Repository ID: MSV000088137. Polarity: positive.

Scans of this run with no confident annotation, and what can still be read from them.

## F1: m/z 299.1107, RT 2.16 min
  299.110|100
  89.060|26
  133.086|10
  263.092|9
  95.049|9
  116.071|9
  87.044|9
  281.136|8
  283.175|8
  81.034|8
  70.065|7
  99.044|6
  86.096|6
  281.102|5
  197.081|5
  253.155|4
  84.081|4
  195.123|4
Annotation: Small ions: 133.086 C6H13O3+, 116.071 C5H10NO2+, 99.044 C5H7O2+, 95.049 C6H7O+, 89.060 C4H9O2+, 87.044 C4H7O2+, 86.096 C5H12N+, 84.081 C5H10N+, 81.034 C5H5O+, 70.065 C4H8N+.

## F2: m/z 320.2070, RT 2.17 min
  203.093|100
  267.159|45 "C15H23O4+ (2 H2O + NH3 lost)"
  209.117|39 "C12H17O3+"
  221.104|36
  249.149|25 "C15H21O3+ (H9NO3 lost)"
  99.044|25 "C5H7O2+"
  181.098|25
  303.145|24
  86.096|24
  141.091|20 "C8H13O2+"
  241.144|19 "C13H21O4+ (C2H9NO2 lost)"
  239.128|17 "C13H19O4+ (C2H11NO2 lost)"
  70.065|17
  111.081|16 "C7H11O+"
  231.138|16 "C15H19O2+ (H11NO4 lost)"
  84.081|16
  72.081|15
  223.133|14 "C13H19O3+ (C2H11NO3 lost)"
Annotation: Best ion formula, uncertain: C15H30NO6+. A better scan would help confirm this. Confidence 0.88.

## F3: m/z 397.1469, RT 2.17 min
  167.070|100 "C9H11O3+"
  397.147|83 "C17H26NaO9+ precursor"
  234.086|16 "C11H15NaO4+•"
  235.094|14 "C11H16NaO4+"
  345.133|6
  313.106|5
  168.074|4
  333.133|4
  185.043|4
  191.071|3
Annotation: [M+Na]+ of C17H26O9; a weak lead is Dihydrosyringin, COc1cc(CCCO)cc(OC)c1OC1OC(CO)C(O)C(O)C1O or something close to it. Confidence 0.51.
Possible structures for C17H26O9 [M+Na]+ (probability): 41% Dihydrosyringin, COc1cc(CCCO)cc(OC)c1OC1OC(CO)C(O)C(O)C1O; 59% none of these
